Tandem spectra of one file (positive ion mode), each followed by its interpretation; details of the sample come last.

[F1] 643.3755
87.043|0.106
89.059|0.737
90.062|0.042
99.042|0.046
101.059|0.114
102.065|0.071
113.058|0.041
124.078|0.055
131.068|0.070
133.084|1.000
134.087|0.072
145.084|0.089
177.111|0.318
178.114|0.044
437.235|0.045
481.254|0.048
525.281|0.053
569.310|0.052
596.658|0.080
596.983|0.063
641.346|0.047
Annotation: Small ions: 102.065 C3H8N3O+, 89.059 C4H9O2+. Formula: undetermined. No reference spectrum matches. RT = 4.4 min

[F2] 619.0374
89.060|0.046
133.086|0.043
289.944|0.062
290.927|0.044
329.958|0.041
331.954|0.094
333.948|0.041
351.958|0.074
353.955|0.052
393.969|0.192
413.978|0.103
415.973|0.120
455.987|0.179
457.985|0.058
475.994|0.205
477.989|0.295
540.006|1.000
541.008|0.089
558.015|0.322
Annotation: Reads as inorganic or metal-containing ion. RT = 4.5 min

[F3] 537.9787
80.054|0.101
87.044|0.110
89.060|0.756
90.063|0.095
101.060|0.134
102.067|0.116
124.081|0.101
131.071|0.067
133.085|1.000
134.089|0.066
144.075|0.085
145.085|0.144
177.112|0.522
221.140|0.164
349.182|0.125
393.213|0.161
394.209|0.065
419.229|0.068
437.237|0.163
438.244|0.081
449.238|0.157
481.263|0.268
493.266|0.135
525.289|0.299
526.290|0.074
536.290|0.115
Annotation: Small ions: 101.060 C5H9O2+, 89.060 C4H9O2+, 87.044 C4H7O2+. Formula: undetermined. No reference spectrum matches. RT = 4.4 min

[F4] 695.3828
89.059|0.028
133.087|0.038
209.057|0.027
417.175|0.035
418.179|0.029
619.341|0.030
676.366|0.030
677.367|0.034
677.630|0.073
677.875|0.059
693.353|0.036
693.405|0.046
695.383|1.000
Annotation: Tentative composition C31H60NaO15+. Another ion of the same compound would help confirm this. RT = 4.6 min

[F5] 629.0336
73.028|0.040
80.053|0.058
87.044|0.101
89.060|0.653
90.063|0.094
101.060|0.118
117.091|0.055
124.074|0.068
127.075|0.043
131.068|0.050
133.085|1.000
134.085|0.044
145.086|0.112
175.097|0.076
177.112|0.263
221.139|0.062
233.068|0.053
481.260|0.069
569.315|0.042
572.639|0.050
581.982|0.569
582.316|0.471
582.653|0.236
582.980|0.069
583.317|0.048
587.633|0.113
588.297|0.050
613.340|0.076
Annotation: Small ions: 145.086 C7H13O3+, 117.091 C6H13O2+, 101.060 C5H9O2+, 89.060 C4H9O2+, 87.044 C4H7O2+. Formula: undetermined. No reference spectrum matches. RT = 4.4 min

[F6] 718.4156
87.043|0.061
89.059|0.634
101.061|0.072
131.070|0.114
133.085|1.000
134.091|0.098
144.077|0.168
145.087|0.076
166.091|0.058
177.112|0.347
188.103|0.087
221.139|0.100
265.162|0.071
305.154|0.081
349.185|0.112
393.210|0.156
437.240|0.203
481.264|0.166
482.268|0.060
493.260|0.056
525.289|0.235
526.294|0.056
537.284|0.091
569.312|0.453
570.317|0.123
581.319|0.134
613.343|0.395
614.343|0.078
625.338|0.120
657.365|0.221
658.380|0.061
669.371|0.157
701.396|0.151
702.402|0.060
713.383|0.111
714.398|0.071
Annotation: Small ions: 133.085 C6H13O3+, 131.070 C6H11O3+, 89.059 C4H9O2+. Formula: undetermined. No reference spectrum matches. RT = 4.3 min

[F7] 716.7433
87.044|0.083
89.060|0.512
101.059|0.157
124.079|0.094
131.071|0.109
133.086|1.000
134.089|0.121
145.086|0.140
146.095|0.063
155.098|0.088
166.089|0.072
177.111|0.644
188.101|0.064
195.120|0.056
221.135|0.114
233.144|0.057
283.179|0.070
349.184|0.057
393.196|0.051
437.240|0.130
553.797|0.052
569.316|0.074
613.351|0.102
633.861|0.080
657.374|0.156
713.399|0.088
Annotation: Small ions: 145.086 C7H13O3+, 133.086 C6H13O3+, 131.071 C6H11O3+, 89.060 C4H9O2+, 87.044 C4H7O2+. Formula: undetermined. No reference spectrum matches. RT = 4.5 min

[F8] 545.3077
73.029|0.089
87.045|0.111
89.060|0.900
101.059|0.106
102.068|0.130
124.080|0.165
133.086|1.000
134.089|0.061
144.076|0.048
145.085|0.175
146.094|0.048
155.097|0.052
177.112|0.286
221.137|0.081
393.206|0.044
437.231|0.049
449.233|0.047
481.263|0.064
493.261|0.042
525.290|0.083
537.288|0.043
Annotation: Small ions: 133.086 C6H13O3+, 101.059 C5H9O2+, 89.060 C4H9O2+, 73.029 C3H5O2+. Formula: undetermined. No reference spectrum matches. RT = 4.4 min

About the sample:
Source given for the study: Marine Sediment
Instrument: impact
Study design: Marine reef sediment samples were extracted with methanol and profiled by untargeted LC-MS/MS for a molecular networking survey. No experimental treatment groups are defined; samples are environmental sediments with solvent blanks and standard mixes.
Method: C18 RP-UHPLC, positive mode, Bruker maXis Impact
Extract: 50% methanol
Material: marine reef sediment
Data set: SEED Sediment Samples Dec 2018
